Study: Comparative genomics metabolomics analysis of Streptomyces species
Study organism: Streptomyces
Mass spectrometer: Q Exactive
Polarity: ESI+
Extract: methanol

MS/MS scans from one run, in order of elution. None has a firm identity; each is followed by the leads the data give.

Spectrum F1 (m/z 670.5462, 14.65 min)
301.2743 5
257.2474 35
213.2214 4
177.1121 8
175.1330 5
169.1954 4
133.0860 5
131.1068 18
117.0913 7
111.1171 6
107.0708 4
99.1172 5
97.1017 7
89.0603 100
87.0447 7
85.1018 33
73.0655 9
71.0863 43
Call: [M+NH4]+ of C35H72O10; a weak lead is CCCCCCCCCCCCCCOCC(C)OCC(C)OCC(C)OCCOCCOCCOCCOCCOCCO or something close to it. Likely class: Organooxygen compounds.
Annotated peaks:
- 301.2743 C18H37O3+
- 257.2474 C16H33O2+
- 213.2214 C14H29O+
- 175.1330 C9H19O3+
- 169.1954 C12H25+
- 131.1068 C7H15O2+
- 117.0913 C6H13O2+
- 111.1171 C8H15+
- 107.0708 C4H11O3+
- 99.1172 C7H15+
- 97.1017 C7H13+
- 87.0447 C4H7O2+
- 85.1018 C6H13+
- 73.0655 C4H9O+
- 71.0863 C5H11+

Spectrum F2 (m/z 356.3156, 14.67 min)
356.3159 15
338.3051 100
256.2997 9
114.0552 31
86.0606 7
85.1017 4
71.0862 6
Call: [M+H]+ of C21H41NO3; a weak lead is 4-[hexadecyl(methyl)amino]-4-oxobutanoic acid, CCCCCCCCCCCCCCCCN(C)C(=O)CCC(=O)O or something close to it.
Structure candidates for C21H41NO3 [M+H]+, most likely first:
- 0.68 4-[hexadecyl(methyl)amino]-4-oxobutanoic acid, CCCCCCCCCCCCCCCCN(C)C(=O)CCC(=O)O
- 0.03 CCCCCCCCCCCCCCCCCNC(=O)CCC(=O)O (in silico)
- 0.29 none of these
Annotated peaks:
- 356.3159 C21H42NO3+ precursor
- 338.3051 C21H40NO2+ loss of H2O
- 256.2997 C17H38N+ loss of C4H4O3
- 114.0552 C5H8NO2+
- 86.0606 C4H8NO+
- 85.1017 C6H13+
- 71.0862 C5H11+

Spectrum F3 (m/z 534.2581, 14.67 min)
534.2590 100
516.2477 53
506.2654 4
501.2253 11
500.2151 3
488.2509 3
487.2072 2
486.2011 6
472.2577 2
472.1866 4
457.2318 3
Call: Mass differences fit H2O to 516.2477. Candidate ion formulas, none certain: C28H37N3NaO6+ (score 0.10, explains 85%). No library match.

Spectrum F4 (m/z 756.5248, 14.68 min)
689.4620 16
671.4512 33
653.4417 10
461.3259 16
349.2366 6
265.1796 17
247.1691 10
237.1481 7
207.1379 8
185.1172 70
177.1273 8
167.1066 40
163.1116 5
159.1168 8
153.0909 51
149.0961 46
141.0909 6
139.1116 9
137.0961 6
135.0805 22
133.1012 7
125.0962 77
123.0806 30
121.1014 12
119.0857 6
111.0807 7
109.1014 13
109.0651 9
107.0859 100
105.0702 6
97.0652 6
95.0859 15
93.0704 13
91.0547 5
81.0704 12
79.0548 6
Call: C41H74NO11+; most likely C41H70O11 as [M+NH4]+. No structure assigned.
Structure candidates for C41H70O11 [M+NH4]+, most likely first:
- 0.08 COC1CC(CC2CCC(C)C(C(C)C(=O)O)O2)OC2(OC(C)(C3CCC(C)(C4OC(C5OC(CO)(OC)C(C)CC5C)CC4C)O3)CC2C)C1C
- 0.04 COCC1(O)OC(C2CC(C)C(C3(C)CCC(C4(C)CC(C)C5(OC(CC6CCC(C)C(C(C)C(=O)O)O6)CC(OC)C5C)O4)O3)O2)C(C)CC1C
- 0.04 COC(=O)C(C)C1OC(CC2CC(OC)C(C)C3(O2)OC(C)(C2CCC(C)(C4OC(C5OC(O)(CO)C(C)CC5C)CC4C)O2)CC3C)CCC1C (in silico)
- 0.04 COC1CC(CC(O)CCC(C)C=C(C)C(=O)O)OC2(OC(C)(C3CCC(C)(C4OC(C5OC(OC)(OC)C(C)CC5C)CC4C)O3)CC2C)C1C
- 0.80 none of these
Annotated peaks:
- 689.4620 C40H65O9+ loss of CH9NO2
- 671.4512 C40H63O8+ loss of CH11NO3
- 653.4417 C40H61O7+ loss of CH13NO4
- 461.3259 C28H45O5+
- 265.1796 C16H25O3+
- 247.1691 C16H23O2+
- 237.1481 C14H21O3+
- 207.1379 C13H19O2+
- 185.1172 C10H17O3+
- 177.1273 C12H17O+
- 167.1066 C10H15O2+
- 163.1116 C11H15O+
- 159.1168 C12H15+
- 153.0909 C9H13O2+
- 149.0961 C10H13O+
- 141.0909 C8H13O2+
- 139.1116 C9H15O+
- 137.0961 C9H13O+
- 135.0805 C9H11O+
- 133.1012 C10H13+
- 125.0962 C8H13O+
- 123.0806 C8H11O+
- 121.1014 C9H13+
- 119.0857 C9H11+
- 111.0807 C7H11O+
- 109.1014 C8H13+
- 109.0651 C7H9O+
- 107.0859 C8H11+
- 105.0702 C8H9+
- 97.0652 C6H9O+
- 95.0859 C7H11+
- 93.0704 C7H9+
- 91.0547 C7H7+
- 81.0704 C6H9+
- 79.0548 C6H7+

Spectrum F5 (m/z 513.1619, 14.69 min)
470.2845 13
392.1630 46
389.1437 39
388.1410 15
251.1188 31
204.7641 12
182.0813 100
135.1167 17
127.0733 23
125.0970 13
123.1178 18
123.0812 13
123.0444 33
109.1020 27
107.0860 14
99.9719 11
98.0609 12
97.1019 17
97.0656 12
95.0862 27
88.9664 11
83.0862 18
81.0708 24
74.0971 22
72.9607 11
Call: Tentative composition C27H26N2NaO7+. This ion alone may not settle the call.
Annotated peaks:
- 392.1630 C25H23NNaO2+ loss of C2H3NO5
- 388.1410 C20H22NO7+ loss of C7H4NNa
- 251.1188 C16H15N2O+
- 182.0813 C9H12NO3+
- 135.1167 C10H15+
- 127.0733 C5H12NaO2+
- 125.0970 C8H13O+
- 123.1178 C9H15+
- 123.0812 C8H11O+
- 123.0444 C7H7O2+
- 109.1020 C8H13+
- 107.0860 C8H11+
- 98.0609 C5H8NO+
- 97.1019 C7H13+
- 97.0656 C6H9O+
- 95.0862 C7H11+
- 83.0862 C6H11+
- 81.0708 C6H9+
- 74.0971 C4H12N+

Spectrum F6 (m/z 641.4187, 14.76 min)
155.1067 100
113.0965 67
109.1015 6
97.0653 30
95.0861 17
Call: [M+H]+ of C42H56O5; best candidate, uncertain: Crassostreaxanthin A acetate, CC(=O)CC1CC(C)C(C)(CC(=O)C(C)=CC=CC(C)=CC=CC=C(C)C=CC=C(C)C#CC2=C(C)CC(OC(C)=O)CC2(C)C)O1.
Structure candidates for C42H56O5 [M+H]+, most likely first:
- 0.50 Crassostreaxanthin A acetate, CC(=O)CC1CC(C)C(C)(CC(=O)C(C)=CC=CC(C)=CC=CC=C(C)C=CC=C(C)C#CC2=C(C)CC(OC(C)=O)CC2(C)C)O1
- 0.50 none of these
Annotated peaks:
- 155.1067 C9H15O2+
- 113.0965 C7H13O+
- 109.1015 C8H13+
- 97.0653 C6H9O+
- 95.0861 C7H11+

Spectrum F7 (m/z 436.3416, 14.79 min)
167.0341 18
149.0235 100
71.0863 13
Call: C26H46NO4+; most likely C26H42O4 as [M+NH4]+. No structure assigned. Likely class: Benzene and substituted derivatives.
Structure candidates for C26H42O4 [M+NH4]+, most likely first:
- 0.11 Dinonyl phthalate, CCCCCCCCCOC(=O)c1ccccc1C(=O)OCCCCCCCCC
- 0.05 Octyl decyl phthalate, CCCCCCCCCCOC(=O)c1ccccc1C(=O)OCCCCCCCC
- 0.04 1-O-heptyl 2-O-undecyl benzene-1,2-dicarboxylate, CCCCCCCCCCCOC(=O)c1ccccc1C(=O)OCCCCCCC
- 0.03 bis(2-ethylheptyl) benzene-1,2-dicarboxylate, CCCCCC(CC)COC(=O)c1ccccc1C(=O)OCC(CC)CCCCC
- 0.77 none of these
Annotated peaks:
- 167.0341 C8H7O4+
- 149.0235 C8H5O3+
- 71.0863 C5H11+

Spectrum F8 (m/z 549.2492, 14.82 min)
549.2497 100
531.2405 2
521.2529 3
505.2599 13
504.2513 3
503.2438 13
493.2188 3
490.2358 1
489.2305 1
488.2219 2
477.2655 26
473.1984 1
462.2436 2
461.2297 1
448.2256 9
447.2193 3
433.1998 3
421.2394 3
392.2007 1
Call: [M+H]+ of C33H32N4O4; a weak lead is C=Cc1c(C)c2cc3nc4c5c6nc(cc7[nH]c(cc1[nH]2)c(C)c7CC)C(C)=C6C(=O)OC5(O)C(=O)CCC4C3C or something close to it. Likely class: Tetrapyrroles and derivatives.
Structure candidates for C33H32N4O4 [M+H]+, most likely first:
- 0.35 C=Cc1c(C)c2cc3nc4c5c6nc(cc7[nH]c(cc1[nH]2)c(C)c7CC)C(C)=C6C(=O)OC5(O)C(=O)CCC4C3C
- 0.04 C=CC1=C(C)c2cc3[nH]c(c4c5[nH]c(cc6nc(cc1n2)C(C)=C6CC)c(C)c5C(=O)OC4=O)C(CCC=O)C3C (in silico)
- 0.61 none of these
Annotated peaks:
- 549.2497 C33H33N4O4+ precursor
- 531.2405 C33H31N4O3+ loss of H2O
- 505.2599 C32H33N4O2+ loss of CO2
- 503.2438 C32H31N4O2+ loss of CH2O2
- 489.2305 C31H29N4O2+ loss of C2H4O2
- 477.2655 C31H33N4O+ loss of C2O3
- 473.1984 C30H25N4O2+ loss of C3H8O2
- 462.2436 C32H32NO2+ loss of CHN3O2
- 447.2193 C29H27N4O+ loss of C4H6O3
- 433.1998 C25H27N3O4+•

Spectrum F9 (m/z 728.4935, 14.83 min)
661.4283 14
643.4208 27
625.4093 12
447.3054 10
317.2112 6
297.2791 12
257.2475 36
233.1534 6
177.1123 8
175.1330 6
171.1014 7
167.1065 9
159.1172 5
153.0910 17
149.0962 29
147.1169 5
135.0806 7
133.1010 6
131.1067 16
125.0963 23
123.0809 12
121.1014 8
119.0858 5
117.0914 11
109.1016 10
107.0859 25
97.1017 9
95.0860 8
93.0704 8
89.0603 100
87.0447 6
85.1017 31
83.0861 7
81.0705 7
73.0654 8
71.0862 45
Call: C39H70NO11+; most likely C39H66O11 as [M+NH4]+. No structure assigned. This scan alone may not settle the call.
Annotated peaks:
- 643.4208 C38H59O8+ loss of CH11NO3
- 625.4093 C38H57O7+ loss of CH13NO4
- 317.2112 C20H29O3+
- 297.2791 C19H37O2+
- 257.2475 C16H33O2+
- 233.1534 C15H21O2+
- 175.1330 C9H19O3+
- 171.1014 C9H15O3+
- 167.1065 C10H15O2+
- 159.1172 C12H15+
- 153.0910 C9H13O2+
- 149.0962 C10H13O+
- 147.1169 C11H15+
- 135.0806 C9H11O+
- 133.1010 C10H13+
- 131.1067 C7H15O2+
- 125.0963 C8H13O+
- 123.0809 C8H11O+
- 121.1014 C9H13+
- 119.0858 C9H11+
- 117.0914 C6H13O2+
- 109.1016 C8H13+
- 107.0859 C8H11+
- 97.1017 C7H13+
- 95.0860 C7H11+
- 93.0704 C7H9+
- 87.0447 C4H7O2+
- 85.1017 C6H13+
- 83.0861 C6H11+
- 81.0705 C6H9+
- 73.0654 C4H9O+
- 71.0862 C5H11+

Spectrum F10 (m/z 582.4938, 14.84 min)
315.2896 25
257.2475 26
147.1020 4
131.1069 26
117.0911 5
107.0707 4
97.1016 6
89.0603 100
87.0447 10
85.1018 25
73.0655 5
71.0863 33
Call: C31H68NO8+; most likely C31H64O8 as [M+NH4]+. No structure assigned. Likely class: Organooxygen compounds.
Structure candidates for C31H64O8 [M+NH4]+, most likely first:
- 0.09 CCCCCCCCCCCCOCC(C)OCC(C)OCC(C)OCC(C)OCC(C)OCCOCCO
- 0.04 CCCCCCCCCCCCCOCC(C)OCC(C)OCC(C)OCC(C)OCCOCCOCCO
- 0.87 none of these
Annotated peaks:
- 315.2896 C19H39O3+
- 257.2475 C16H33O2+
- 147.1020 C7H15O3+
- 131.1069 C7H15O2+
- 117.0911 C6H13O2+
- 107.0707 C4H11O3+
- 97.1016 C7H13+
- 87.0447 C4H7O2+
- 85.1018 C6H13+
- 73.0655 C4H9O+
- 71.0863 C5H11+

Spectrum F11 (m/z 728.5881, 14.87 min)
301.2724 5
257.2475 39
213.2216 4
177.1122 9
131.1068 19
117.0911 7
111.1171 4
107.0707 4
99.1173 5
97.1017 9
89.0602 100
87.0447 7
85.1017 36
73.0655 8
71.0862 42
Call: [M+NH4]+ of C38H78O11; a weak lead is CCCCCCCCCCCCOCC(C)OCC(C)OCC(C)OCC(C)OCC(C)OCC(C)OCCOCCOCCOCCO or something close to it. Likely class: Organooxygen compounds.
Annotated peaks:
- 257.2475 C16H33O2+
- 213.2216 C14H29O+
- 131.1068 C7H15O2+
- 117.0911 C6H13O2+
- 111.1171 C8H15+
- 107.0707 C4H11O3+
- 99.1173 C7H15+
- 97.1017 C7H13+
- 87.0447 C4H7O2+
- 85.1017 C6H13+
- 73.0655 C4H9O+
- 71.0862 C5H11+

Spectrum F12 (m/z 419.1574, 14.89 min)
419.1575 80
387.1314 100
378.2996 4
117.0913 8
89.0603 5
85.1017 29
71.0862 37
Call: C22H24N2NaO5+; most likely C22H24N2O5 as [M+Na]+. No structure assigned. This ion alone may not settle the call.
Annotated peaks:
- 419.1575 C22H24N2NaO5+ precursor
- 387.1314 C21H20N2NaO4+ loss of CH4O
- 117.0913 C6H13O2+
- 85.1017 C6H13+
- 71.0862 C5H11+

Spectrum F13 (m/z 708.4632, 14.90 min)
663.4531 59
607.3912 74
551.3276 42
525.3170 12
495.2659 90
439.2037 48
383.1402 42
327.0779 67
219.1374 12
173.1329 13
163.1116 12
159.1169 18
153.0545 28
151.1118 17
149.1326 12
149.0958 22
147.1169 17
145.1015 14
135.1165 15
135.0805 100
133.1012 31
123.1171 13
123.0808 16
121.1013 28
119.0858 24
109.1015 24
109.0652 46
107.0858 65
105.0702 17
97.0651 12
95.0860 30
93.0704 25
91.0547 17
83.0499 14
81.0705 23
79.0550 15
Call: Small ions: 173.1329 C13H17+, 159.1169 C12H15+, 151.1118 C10H15O+, 149.1326 C11H17+, 147.1169 C11H15+, 145.1015 C11H13+, 135.0805 C9H11O+, 133.1012 C10H13+, 123.1171 C9H15+, 123.0808 C8H11O+, 121.1013 C9H13+, 119.0858 C9H11+, 109.1015 C8H13+, 109.0652 C7H9O+, 107.0858 C8H11+, 105.0702 C8H9+, 97.0651 C6H9O+, 95.0860 C7H11+, 93.0704 C7H9+, 91.0547 C7H7+, 81.0705 C6H9+, 79.0550 C6H7+. Commonly read as 91.0547 (benzyl or tropylium), though other structures fit. No confident formula. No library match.

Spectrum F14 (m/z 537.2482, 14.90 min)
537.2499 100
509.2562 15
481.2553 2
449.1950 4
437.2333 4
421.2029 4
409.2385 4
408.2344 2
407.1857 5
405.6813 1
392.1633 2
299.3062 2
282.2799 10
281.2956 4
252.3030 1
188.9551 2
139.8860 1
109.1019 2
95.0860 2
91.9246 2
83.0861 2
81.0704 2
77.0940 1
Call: Small ions: 109.1019 C8H13+, 95.0860 C7H11+, 83.0861 C6H11+, 81.0704 C6H9+. No confident formula. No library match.

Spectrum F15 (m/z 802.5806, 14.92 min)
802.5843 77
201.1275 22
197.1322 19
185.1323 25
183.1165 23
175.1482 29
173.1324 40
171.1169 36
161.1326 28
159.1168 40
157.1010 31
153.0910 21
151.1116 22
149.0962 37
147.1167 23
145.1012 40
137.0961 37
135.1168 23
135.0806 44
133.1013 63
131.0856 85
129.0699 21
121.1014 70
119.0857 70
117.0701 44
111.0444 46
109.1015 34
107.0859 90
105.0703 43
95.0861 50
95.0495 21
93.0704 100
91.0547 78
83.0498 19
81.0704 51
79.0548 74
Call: Small ions: 173.1324 C13H17+, 171.1169 C13H15+, 161.1326 C12H17+, 159.1168 C12H15+, 157.1010 C12H13+, 151.1116 C10H15O+, 149.0962 C10H13O+, 147.1167 C11H15+, 145.1012 C11H13+, 137.0961 C9H13O+, 135.1168 C10H15+, 135.0806 C9H11O+, 133.1013 C10H13+, 131.0856 C10H11+, 129.0699 C10H9+, 121.1014 C9H13+, 119.0857 C9H11+, 117.0701 C9H9+, 111.0444 C6H7O2+, 109.1015 C8H13+, 107.0859 C8H11+, 105.0703 C8H9+, 95.0861 C7H11+, 95.0495 C6H7O+, 93.0704 C7H9+, 91.0547 C7H7+, 83.0498 C5H7O+, 81.0704 C6H9+, 79.0548 C6H7+. Commonly read as 91.0547 (benzyl or tropylium), though other structures fit. No confident formula. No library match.

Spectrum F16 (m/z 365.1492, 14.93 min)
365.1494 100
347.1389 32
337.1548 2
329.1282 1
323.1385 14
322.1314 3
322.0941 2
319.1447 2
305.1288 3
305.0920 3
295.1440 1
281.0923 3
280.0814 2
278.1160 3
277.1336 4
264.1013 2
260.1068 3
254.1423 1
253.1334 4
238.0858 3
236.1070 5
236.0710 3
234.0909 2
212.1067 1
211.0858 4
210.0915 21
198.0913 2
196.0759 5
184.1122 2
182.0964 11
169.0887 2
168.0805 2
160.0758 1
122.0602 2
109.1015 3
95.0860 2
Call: C21H21N2O4+; most likely C21H20N2O4 as [M+H]+. No structure assigned.
Annotated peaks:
- 365.1494 C21H21N2O4+ precursor
- 347.1389 C21H19N2O3+ loss of H2O
- 337.1548 C20H21N2O3+ loss of CO
- 329.1282 C21H17N2O2+ loss of 2 H2O
- 319.1447 C20H19N2O2+ loss of CH2O2
- 305.1288 C19H17N2O2+ loss of C2H4O2
- 305.0920 C18H13N2O3+ loss of C3H8O
- 295.1440 C18H19N2O2+ loss of C3H2O2
- 281.0923 C16H13N2O3+ loss of C5H8O
- 277.1336 C18H17N2O+ loss of C3H4O3
- 260.1068 C18H14NO+ loss of C3H7NO3
- 253.1334 C16H17N2O+ loss of C5H4O3
- 236.1070 C16H14NO+ loss of C5H7NO3
- 236.0710 C15H10NO2+ loss of C6H11NO2
- 234.0909 C16H12NO+ loss of C5H9NO3
- 212.1067 C14H14NO+ loss of C7H7NO3
- 210.0915 C14H12NO+ loss of C7H9NO3
- 198.0913 C13H12NO+ loss of C8H9NO3
- 196.0759 C13H10NO+ loss of C8H11NO3
- 184.1122 C13H14N+ loss of C8H7NO4
- 182.0964 C13H12N+ loss of C8H9NO4
- 168.0805 C12H10N+ loss of C9H11NO4
- 160.0758 C10H10NO+
- 122.0602 C7H8NO+
- 109.1015 C8H13+
- 95.0860 C7H11+
